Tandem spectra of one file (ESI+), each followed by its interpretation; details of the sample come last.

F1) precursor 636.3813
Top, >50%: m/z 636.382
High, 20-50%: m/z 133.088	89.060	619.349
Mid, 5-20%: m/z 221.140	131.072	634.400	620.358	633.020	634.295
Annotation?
Ion formula probably C27H58NO15+. A better scan would help confirm this. RT 3.3 min.

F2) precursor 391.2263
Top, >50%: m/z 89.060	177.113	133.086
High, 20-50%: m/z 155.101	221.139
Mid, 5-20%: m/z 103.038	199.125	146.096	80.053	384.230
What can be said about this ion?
Reads as magnesium adduct ion (MgC14H36N2O7Na+). RT 3.3 min.

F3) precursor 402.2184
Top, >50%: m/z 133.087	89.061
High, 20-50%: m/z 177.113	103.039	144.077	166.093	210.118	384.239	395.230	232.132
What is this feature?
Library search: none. Formula: undetermined. Fragments with one fitting formula: 103.039 C4H7O3+. RT 3.3 min.

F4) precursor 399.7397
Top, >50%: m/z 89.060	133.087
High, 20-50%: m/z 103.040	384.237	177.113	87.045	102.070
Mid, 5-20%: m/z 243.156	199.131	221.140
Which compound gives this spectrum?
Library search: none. Formula: undetermined. Fragments with one fitting formula: 103.040 C4H7O3+, 89.060 C4H9O2+, 87.045 C4H7O2+. Possible markers: 89.060 (polyethylene glycol unit). RT 3.3 min.

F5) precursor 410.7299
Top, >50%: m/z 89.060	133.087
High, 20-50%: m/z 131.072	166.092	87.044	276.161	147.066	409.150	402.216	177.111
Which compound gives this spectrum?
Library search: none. Formula: undetermined. Fragments with one fitting formula: 89.060 C4H9O2+, 87.044 C4H7O2+. Possible markers: 89.060 (polyethylene glycol unit). RT 3.3 min.

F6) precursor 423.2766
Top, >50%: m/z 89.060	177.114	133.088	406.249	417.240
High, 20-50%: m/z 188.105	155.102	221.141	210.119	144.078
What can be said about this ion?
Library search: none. Formula: undetermined. Neutral losses: NH3 to 406.249. Fragments with one fitting formula: 89.060 C4H9O2+. Possible markers: 89.060 (polyethylene glycol unit). RT 3.3 min.

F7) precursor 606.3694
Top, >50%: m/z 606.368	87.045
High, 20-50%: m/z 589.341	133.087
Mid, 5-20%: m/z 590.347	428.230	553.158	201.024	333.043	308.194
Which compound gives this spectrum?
Ion formula probably C26H56NO14+. A better scan would help confirm this. RT 3.3 min.
Assigned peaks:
- 87.045 = C4H7O2+
- 201.024 = C4H9O9+
- 589.341 = C26H53O14+ loss of NH3
- 606.368 = C26H56NO14+ precursor
Structure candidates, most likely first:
- NOCCOCCOCCOCCOCCOCCOCCOCCOCCOCCOCCOCCOCCO as [M+H]+ (0.17)
- COC(=O)CCOCCOCCOCCOCCOCCOCCOCCOCCOCCOCCOCCO as [M+NH4]+ (0.03)
- CC(=O)OCCOCCOCCOCCOCCOCCOCCOCCOCCOCCOCCOCCO as [M+NH4]+ (in silico) (0.03)
- none of these (0.77)

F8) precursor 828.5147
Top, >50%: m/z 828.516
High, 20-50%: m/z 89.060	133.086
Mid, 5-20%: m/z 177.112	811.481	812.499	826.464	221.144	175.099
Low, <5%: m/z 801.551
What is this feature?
Tentatively OCCOCCOCCOCCOCCOCCOCCOCCOCCOCCOCCOCCOCCOCCOCCOCCOCCOCCO (C36H74O19, [M+NH4]+). A better scan would help confirm this. RT 3.3 min.
Assigned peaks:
- 89.060 = C4H9O2+
- 175.099 = C11H13NO+•
- 177.112 = C8H17O4+
- 828.516 = C36H78NO19+ precursor
Structure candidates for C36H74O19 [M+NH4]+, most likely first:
- OCCOCCOCCOCCOCCOCCOCCOCCOCCOCCOCCOCCOCCOCCOCCOCCOCCOCCO (0.66)
- none of these (0.34)

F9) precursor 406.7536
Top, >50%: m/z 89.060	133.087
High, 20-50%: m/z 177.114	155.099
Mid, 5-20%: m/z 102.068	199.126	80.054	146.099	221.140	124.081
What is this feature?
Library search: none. Formula: undetermined. Fragments with one fitting formula: 89.060 C4H9O2+. Possible markers: 89.060 (polyethylene glycol unit). RT 3.3 min.

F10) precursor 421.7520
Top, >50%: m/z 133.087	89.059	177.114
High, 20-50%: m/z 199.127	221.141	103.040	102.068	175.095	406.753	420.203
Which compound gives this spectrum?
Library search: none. Formula: undetermined. Fragments with one fitting formula: 103.040 C4H7O3+, 89.059 C4H9O2+. Possible markers: 89.059 (polyethylene glycol unit). RT 3.3 min.

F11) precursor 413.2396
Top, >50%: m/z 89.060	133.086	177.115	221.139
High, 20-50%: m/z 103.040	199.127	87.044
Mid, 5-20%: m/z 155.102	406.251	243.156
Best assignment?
Reads as magnesium adduct ion (MgC15H39N3O6S+). RT 3.3 min.

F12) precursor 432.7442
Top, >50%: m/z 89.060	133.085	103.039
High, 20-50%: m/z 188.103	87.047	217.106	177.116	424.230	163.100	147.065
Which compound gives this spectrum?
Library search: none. Formula: undetermined. Fragments with one fitting formula: 103.039 C4H7O3+, 89.060 C4H9O2+. Possible markers: 89.060 (polyethylene glycol unit). RT 3.3 min.

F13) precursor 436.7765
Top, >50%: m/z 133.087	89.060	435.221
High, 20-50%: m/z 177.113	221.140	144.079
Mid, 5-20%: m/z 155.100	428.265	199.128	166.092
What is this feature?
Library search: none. Formula: undetermined. Fragments with one fitting formula: 89.060 C4H9O2+. Possible markers: 89.060 (polyethylene glycol unit). RT 3.4 min.

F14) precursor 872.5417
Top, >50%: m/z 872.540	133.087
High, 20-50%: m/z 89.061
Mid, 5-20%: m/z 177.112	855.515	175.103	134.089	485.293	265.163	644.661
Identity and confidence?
Tentatively OCCOCCOCCOCCOCCOCCOCCOCCOCCOCCOCCOCCOCCOCCOCCOCCOCCOCCOCCO (C38H78O20, [M+NH4]+). A better scan would help confirm this. RT 3.4 min.
Assigned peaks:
- 89.061 = C4H9O2+
- 177.112 = C8H17O4+
- 265.163 = C12H25O6+
- 855.515 = C38H79O20+ loss of NH3
- 872.540 = C38H82NO20+ precursor
Structure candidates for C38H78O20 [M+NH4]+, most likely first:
- OCCOCCOCCOCCOCCOCCOCCOCCOCCOCCOCCOCCOCCOCCOCCOCCOCCOCCOCCO (0.66)
- none of these (0.34)

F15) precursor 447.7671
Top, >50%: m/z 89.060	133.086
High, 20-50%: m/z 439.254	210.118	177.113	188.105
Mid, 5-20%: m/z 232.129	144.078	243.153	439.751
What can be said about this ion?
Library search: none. Formula: undetermined. Fragments with one fitting formula: 89.060 C4H9O2+. Possible markers: 89.060 (polyethylene glycol unit). RT 3.4 min.

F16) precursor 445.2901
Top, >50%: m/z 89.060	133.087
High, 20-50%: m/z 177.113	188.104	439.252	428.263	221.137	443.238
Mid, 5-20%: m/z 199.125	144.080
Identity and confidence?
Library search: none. Formula: undetermined. Neutral losses: NH3 to 428.263. Fragments with one fitting formula: 144.080 C10H10N+, 89.060 C4H9O2+. Possible markers: 89.060 (polyethylene glycol unit). RT 3.4 min.

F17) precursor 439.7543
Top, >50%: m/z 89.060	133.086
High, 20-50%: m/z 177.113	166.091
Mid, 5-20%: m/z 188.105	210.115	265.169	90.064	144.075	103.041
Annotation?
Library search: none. Formula: undetermined. Fragments with one fitting formula: 89.060 C4H9O2+. Possible markers: 89.060 (polyethylene glycol unit). RT 3.4 min.

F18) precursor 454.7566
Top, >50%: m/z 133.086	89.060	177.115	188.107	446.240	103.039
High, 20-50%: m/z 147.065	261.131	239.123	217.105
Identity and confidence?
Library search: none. Formula: undetermined. Fragments with one fitting formula: 103.039 C4H7O3+, 89.060 C4H9O2+. Possible markers: 89.060 (polyethylene glycol unit). RT 3.4 min.

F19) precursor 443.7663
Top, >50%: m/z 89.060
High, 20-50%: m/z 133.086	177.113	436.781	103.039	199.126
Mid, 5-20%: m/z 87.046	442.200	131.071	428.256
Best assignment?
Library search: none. Formula: undetermined. Fragments with one fitting formula: 131.071 C6H11O3+, 103.039 C4H7O3+, 89.060 C4H9O2+. Possible markers: 89.060 (polyethylene glycol unit). RT 3.4 min.

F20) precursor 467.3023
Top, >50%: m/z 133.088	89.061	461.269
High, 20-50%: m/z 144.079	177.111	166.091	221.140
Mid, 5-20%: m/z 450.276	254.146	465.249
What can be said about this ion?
Ion formula probably C26H43O7+. A better scan would help confirm this. Much of the strong signal is not assigned to this ion. RT 3.4 min.

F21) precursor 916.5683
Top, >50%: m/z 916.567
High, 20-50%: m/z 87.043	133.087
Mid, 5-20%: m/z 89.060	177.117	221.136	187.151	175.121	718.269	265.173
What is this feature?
Ion formula probably C40H86NO21+. RT 3.4 min.

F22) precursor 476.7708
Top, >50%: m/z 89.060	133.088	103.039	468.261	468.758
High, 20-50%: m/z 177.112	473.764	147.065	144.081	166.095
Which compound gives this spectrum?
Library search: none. Formula: undetermined. Fragments with one fitting formula: 144.081 C10H10N+, 103.039 C4H7O3+, 89.060 C4H9O2+. Possible markers: 89.060 (polyethylene glycol unit). RT 3.4 min.

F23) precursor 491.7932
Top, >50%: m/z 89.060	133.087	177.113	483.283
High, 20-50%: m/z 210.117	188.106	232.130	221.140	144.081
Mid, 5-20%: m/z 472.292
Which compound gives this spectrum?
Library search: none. Formula: undetermined. Fragments with one fitting formula: 144.081 C10H10N+, 89.060 C4H9O2+. Possible markers: 89.060 (polyethylene glycol unit). RT 3.4 min.

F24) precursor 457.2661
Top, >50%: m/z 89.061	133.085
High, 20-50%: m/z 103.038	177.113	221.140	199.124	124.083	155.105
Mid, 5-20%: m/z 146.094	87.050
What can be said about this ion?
Ion formula probably C20H41O11+. A better scan would help confirm this. RT 3.4 min.

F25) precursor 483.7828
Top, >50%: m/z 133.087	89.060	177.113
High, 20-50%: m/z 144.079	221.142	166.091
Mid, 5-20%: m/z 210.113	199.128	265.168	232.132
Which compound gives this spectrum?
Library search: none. Formula: undetermined. Fragments with one fitting formula: 89.060 C4H9O2+. Possible markers: 89.060 (polyethylene glycol unit). RT 3.5 min.

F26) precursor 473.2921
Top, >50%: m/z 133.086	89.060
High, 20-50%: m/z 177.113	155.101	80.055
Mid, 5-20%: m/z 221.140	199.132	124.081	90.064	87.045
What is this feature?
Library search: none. Formula: undetermined. Fragments with one fitting formula: 89.060 C4H9O2+. Possible markers: 89.060 (polyethylene glycol unit). RT 3.5 min.

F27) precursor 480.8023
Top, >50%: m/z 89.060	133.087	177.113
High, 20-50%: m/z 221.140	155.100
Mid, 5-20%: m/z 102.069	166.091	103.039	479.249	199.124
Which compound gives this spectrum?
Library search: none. Formula: undetermined. Fragments with one fitting formula: 103.039 C4H7O3+, 89.060 C4H9O2+. Possible markers: 89.060 (polyethylene glycol unit). RT 3.5 min.

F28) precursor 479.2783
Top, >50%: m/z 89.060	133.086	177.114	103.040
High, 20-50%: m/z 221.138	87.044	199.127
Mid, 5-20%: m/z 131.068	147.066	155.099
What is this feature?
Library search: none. Formula: undetermined. Fragments with one fitting formula: 103.040 C4H7O3+, 89.060 C4H9O2+, 87.044 C4H7O2+. Possible markers: 89.060 (polyethylene glycol unit). RT 3.5 min.

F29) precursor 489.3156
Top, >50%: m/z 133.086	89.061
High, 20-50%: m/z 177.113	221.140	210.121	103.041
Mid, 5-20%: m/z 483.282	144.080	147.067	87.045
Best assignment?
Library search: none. Formula: undetermined. Fragments with one fitting formula: 144.080 C10H10N+, 87.045 C4H7O2+. RT 3.5 min.

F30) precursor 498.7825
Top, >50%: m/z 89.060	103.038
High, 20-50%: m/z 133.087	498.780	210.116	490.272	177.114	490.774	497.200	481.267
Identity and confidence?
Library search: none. Formula: undetermined. Fragments with one fitting formula: 103.038 C4H7O3+, 89.060 C4H9O2+. Possible markers: 89.060 (polyethylene glycol unit). RT 3.5 min.

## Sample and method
Source: Homo sapiens
Instrument: maXis
Study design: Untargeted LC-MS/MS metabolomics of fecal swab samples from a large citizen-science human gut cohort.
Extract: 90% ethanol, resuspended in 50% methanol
Clinical group: healthy
Material: feces
Study: AmericanGut3K dataset
Keywords: Fecal
